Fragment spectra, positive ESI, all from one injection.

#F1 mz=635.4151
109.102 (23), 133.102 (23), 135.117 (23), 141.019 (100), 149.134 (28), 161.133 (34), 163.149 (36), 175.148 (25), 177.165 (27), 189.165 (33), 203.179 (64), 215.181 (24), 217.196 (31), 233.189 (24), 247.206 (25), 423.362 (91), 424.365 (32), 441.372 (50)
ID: C36H59O9+; most likely C36H58O9 as [M+H]+. No structure assigned. (p = 0.72). tR 345 s.
Assigned peaks: 441.372: C30H49O2+; 423.362: C30H47O+; 247.206: C17H27O+; 217.196: C16H25+; 215.181: C16H23+; 203.179: C15H23+; 189.165: C14H21+; 177.165: C13H21+; 175.148: C13H19+; 163.149: C12H19+; 161.133: C12H17+; 149.134: C11H17+; 141.019: C6H5O4+; 135.117: C10H15+; 133.102: C10H13+; 109.102: C8H13+

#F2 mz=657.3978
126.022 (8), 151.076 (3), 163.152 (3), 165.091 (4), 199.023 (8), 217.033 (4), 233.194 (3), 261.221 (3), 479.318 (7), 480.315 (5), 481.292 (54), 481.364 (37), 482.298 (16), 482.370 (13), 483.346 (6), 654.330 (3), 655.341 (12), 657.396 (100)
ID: Composition C36H58NaO9+; not identified further. This scan alone may not settle the call. tR 346 s.

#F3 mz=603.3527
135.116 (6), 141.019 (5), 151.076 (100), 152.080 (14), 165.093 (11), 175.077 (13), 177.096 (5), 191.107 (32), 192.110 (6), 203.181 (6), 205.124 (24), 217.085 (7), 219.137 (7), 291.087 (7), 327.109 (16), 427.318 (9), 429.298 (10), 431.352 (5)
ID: Best ion formula, uncertain: C34H51O9+. (p = 0.87). tR 352 s.
Assigned peaks: 431.352: C28H47O3+; 327.109: C15H19O8+; 291.087: C15H15O6+; 205.124: C13H17O2+; 203.181: C15H23+; 191.107: C12H15O2+; 175.077: C11H11O2+; 165.093: C10H13O2+; 151.076: C9H11O2+; 141.019: C6H5O4+

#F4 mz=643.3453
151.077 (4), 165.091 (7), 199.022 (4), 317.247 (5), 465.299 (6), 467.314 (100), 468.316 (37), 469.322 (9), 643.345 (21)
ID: Best ion formula, uncertain: C34H52NaO10+. This scan alone may not settle the call. (p = 0.71). tR 352 s.
Assigned peaks: 643.345: C34H52NaO10+ precursor; 467.314: C28H44NaO4+; 465.299: C28H42NaO4+; 317.247: C19H34NaO2+; 165.091: C10H13O2+; 151.077: C9H11O2+

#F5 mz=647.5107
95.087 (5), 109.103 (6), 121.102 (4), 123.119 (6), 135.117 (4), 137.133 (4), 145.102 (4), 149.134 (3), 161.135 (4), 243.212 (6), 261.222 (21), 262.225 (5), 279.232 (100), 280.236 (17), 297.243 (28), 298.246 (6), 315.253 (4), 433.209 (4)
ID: Best ion formula, uncertain: C36H71O9+. (p = 0.57). tR 365 s.
Assigned peaks: 297.243: C18H33O3+; 279.232: C18H31O2+; 261.222: C18H29O+; 243.212: C18H27+; 137.133: C10H17+; 123.119: C9H15+; 109.103: C8H13+; 95.087: C7H11+

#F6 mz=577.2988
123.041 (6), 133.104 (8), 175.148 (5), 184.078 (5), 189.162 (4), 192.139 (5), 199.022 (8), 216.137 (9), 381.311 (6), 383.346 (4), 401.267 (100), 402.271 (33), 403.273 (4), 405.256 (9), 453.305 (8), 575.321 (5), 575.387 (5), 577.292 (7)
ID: C29H46NaO10+; most likely C29H46O10 as [M+Na]+. No structure assigned. This ion alone may not settle the call. (p = 0.90). tR 367 s.
Assigned peaks: 401.267: C23H38NaO4+; 199.022: C6H8NaO6+

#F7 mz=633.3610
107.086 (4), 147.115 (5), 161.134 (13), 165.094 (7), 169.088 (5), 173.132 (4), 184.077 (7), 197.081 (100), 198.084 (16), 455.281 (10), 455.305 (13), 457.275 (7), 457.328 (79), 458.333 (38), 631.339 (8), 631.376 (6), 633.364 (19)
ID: C33H54NaO10+; most likely C33H54O10 as [M+Na]+. No structure assigned. This scan alone may not settle the call. (p = 0.75). tR 371 s.
Assigned peaks: 633.364: C33H54NaO10+ precursor; 455.305: C25H43O7+; 455.281: C26H40NaO5+; 169.088: C9H13O3+; 161.134: C12H17+; 107.086: C8H11+

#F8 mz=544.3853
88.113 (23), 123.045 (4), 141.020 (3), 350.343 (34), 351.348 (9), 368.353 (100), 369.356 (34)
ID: Mass differences fit C6H8O6 to 368.353. Small ions: 88.113 C5H14N+. tR 371 s.

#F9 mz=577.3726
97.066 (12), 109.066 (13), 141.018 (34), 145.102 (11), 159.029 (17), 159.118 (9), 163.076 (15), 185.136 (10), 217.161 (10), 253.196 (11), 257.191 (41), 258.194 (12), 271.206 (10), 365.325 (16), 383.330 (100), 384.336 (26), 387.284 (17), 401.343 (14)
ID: C33H53O8+; most likely C33H52O8 as [M+H]+. No structure assigned. Class: Steroids and steroid derivatives. (p = 0.84). tR 378 s.
Assigned peaks: 401.343: C27H45O2+; 365.325: C27H41+; 271.206: C19H27O+; 257.191: C18H25O+; 253.196: C19H25+; 217.161: C15H21O+; 163.076: C10H11O2+; 159.118: C12H15+; 159.029: C6H7O5+; 145.102: C11H13+; 141.018: C6H5O4+; 109.066: C7H9O+; 97.066: C6H9O+

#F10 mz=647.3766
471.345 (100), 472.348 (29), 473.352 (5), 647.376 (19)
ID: C34H56NaO10+; most likely C34H56O10 as [M+Na]+. No structure assigned. (p = 0.87). tR 380 s.
Assigned peaks: 647.376: C34H56NaO10+ precursor; 471.345: C28H48NaO4+

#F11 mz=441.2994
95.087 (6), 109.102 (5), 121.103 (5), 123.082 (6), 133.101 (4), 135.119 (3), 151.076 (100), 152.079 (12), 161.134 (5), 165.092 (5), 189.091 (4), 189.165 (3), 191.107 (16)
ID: [M+H]+ of C28H40O4; a weak lead is 13'-carboxy-gamma-tocotrienol, CC(=CCCC(C)=CCCC1(C)CCc2cc(O)c(C)c(C)c2O1)CCC=C(C)C(=O)O or something close to it. (p = 0.52). tR 383 s.
Assigned peaks: 191.107: C12H15O2+; 165.092: C10H13O2+; 161.134: C12H17+; 151.076: C9H11O2+; 123.082: C8H11O+; 109.102: C8H13+; 95.087: C7H11+
Possible structures for C28H40O4 [M+H]+ (probability): 13'-carboxy-gamma-tocotrienol, CC(=CCCC(C)=CCCC1(C)CCc2cc(O)c(C)c(C)c2O1)CCC=C(C)C(=O)O 0.41; CC(=CCCC(C)=CCCC1(C)CCc2c(C)c(O)cc(C)c2O1)CCC=C(C)C(=O)O 0.05; not listed 0.54

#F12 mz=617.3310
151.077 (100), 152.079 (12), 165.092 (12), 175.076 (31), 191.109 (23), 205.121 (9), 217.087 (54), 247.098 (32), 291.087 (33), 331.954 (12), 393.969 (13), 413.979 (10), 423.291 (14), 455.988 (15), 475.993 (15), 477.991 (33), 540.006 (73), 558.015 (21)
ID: Best ion formula, uncertain: C34H49O10+. This scan alone may not settle the call. (p = 0.73). tR 385 s.
Assigned peaks: 423.291: C28H39O3+; 291.087: C15H15O6+; 247.098: C14H15O4+; 217.087: C13H13O3+; 191.109: C12H15O2+; 175.076: C11H11O2+; 165.092: C10H13O2+; 151.077: C9H11O2+

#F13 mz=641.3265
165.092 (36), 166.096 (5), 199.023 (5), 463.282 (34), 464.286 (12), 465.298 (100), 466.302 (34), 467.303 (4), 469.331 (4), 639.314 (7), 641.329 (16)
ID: Best ion formula, uncertain: C34H50NaO10+. (p = 0.88). tR 387 s.
Assigned peaks: 641.329: C34H50NaO10+ precursor; 465.298: C28H42NaO4+; 463.282: C28H40NaO4+; 199.023: C6H8NaO6+; 165.092: C10H13O2+

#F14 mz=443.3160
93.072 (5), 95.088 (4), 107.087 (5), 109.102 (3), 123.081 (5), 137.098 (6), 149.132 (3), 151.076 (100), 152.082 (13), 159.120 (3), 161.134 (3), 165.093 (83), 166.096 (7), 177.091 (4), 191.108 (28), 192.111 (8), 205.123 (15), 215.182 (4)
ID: [M+H]+ of C28H42O4; a weak lead is CC(=CCCC1(C)CCc2c(C)c(O)cc(C)c2O1)CCC=C(C)CCCC(C)C(=O)O or something close to it. (p = 0.51). tR 387 s.
Assigned peaks: 205.123: C13H17O2+; 191.108: C12H15O2+; 165.093: C10H13O2+; 151.076: C9H11O2+; 123.081: C8H11O+; 107.087: C8H11+; 93.072: C7H9+
Possible structures for C28H42O4 [M+H]+ (probability): CC(=CCCC1(C)CCc2c(C)c(O)cc(C)c2O1)CCC=C(C)CCCC(C)C(=O)O 0.08; COc1cc(C)c2c(c1)CCC(C)(CCC=C(C)CCC=C(C)CCCC(C)C(=O)O)O2 0.08; CC(=CCCC1(C)CCc2cc(O)c(C)c(C)c2O1)CCC=C(C)CCCC(C)C(=O)O (in silico) 0.07; COC(=O)C(C)CCCC(C)=CCCC(C)=CCCC1(C)CCc2cc(O)cc(C)c2O1 0.04; not listed 0.73

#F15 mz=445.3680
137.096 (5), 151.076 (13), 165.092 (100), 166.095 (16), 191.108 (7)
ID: C29H49O3+; most likely C29H48O3 as [M+H]+. No structure assigned. (p = 0.88). tR 387 s.
Assigned peaks: 191.108: C12H15O2+; 165.092: C10H13O2+; 151.076: C9H11O2+; 137.096: C9H13O+
Possible structures for C29H48O3 [M+H]+ (probability): Cc1c(C)c2c(c(C)c1O)CCC(C)(CCCC(C)CCCC(C)CCCC(C)C=O)O2 (in silico) 0.09; Cc1c(C)c2c(c(C)c1O)CCC(C)(CCCC(C)CCCC(C)CCCC1(C)CO1)O2 (in silico) 0.04; Cc1c(C)c2c(c(C)c1O)CC(=O)C(C)(CCCC(C)CCCC(C)CCCC(C)C)O2 0.03; not listed 0.84

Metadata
Species: Mus musculus
Mass spectrometer: maXis
Time: day 0
Health: healthy
Treatment: Salmonella infection
Extract: 50% methanol
Method: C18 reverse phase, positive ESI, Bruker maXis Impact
Material: feces
Sex: female
Dataset: SEED - Mouse Fecal Samples
